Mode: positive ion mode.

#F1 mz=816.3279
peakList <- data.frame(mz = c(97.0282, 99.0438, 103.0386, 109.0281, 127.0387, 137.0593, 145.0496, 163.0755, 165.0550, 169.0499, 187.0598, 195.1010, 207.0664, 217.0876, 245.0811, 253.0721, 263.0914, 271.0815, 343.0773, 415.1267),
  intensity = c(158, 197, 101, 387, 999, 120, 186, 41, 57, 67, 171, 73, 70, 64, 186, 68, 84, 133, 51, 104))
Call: Tentative composition C37H54NO19+. RT 6.5 min.
Fragment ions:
97.0282 C5H5O2+
99.0438 C5H7O2+
103.0386 C4H7O3+
109.0281 C6H5O2+
127.0387 C6H7O3+
137.0593 C8H9O2+
145.0496 C6H9O4+
163.0755 C10H11O2+
165.0550 C9H9O3+
169.0499 C8H9O4+
187.0598 C8H11O5+
195.1010 C11H15O3+
245.0811 C14H13O4+
263.0914 C14H15O5+
271.0815 C12H15O7+
415.1267 C21H21NO8+•

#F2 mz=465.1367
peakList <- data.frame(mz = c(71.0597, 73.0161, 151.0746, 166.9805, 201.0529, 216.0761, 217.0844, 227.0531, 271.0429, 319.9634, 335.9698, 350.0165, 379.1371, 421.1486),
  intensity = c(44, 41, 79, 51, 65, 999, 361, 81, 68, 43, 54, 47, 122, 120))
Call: Tentative composition C20H26NaO11+. RT 6.5 min.
Fragment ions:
151.0746 C9H11O2+
166.9805 CH4NaO8+
216.0761 C11H13NaO3+•
227.0531 C8H12NaO6+
271.0429 C9H12NaO8+ (C11H14O3 lost)

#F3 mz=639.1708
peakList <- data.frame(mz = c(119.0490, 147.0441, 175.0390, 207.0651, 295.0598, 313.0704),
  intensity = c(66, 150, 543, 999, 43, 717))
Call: [M+H]+ of C32H30O14; a weak lead is COc1cc(C=CC(=O)OC2C(c3c(O)cc4oc(-c5ccc(O)cc5)cc(=O)c4c3O)OC(CO)C(O)C2O)cc(OC)c1O or something close to it. Likely class: Flavonoids. RT 6.5 min.
Fragment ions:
119.0490 C8H7O+
147.0441 C9H7O2+
175.0390 C10H7O3+
207.0651 C11H11O4+
295.0598 C17H11O5+
313.0704 C17H13O6+
Possible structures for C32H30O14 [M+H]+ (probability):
COc1cc(C=CC(=O)OC2C(c3c(O)cc4oc(-c5ccc(O)cc5)cc(=O)c4c3O)OC(CO)C(O)C2O)cc(OC)c1O (35%)
COc1cc(C=CC(=O)Oc2cc3oc(-c4ccc(O)cc4)cc(=O)c3c(O)c2C2OC(CO)C(O)C(O)C2O)cc(OC)c1O (4%)
COc1cc(C=CC(=O)OCC2OC(c3c(O)cc4oc(-c5ccc(O)cc5)cc(=O)c4c3O)C(O)C(O)C2O)cc(OC)c1O (in silico) (3%)
something else (58%)

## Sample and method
Species: Piper
Instrument: Orbitrap ID-X
Preparation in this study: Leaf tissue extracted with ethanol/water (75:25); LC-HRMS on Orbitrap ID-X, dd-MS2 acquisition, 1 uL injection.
Material: leaf
Extract: ethanol/water 75:25
Method: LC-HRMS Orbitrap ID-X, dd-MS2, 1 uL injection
Data set: Piper Plants LC-HRMS Screening
Keywords: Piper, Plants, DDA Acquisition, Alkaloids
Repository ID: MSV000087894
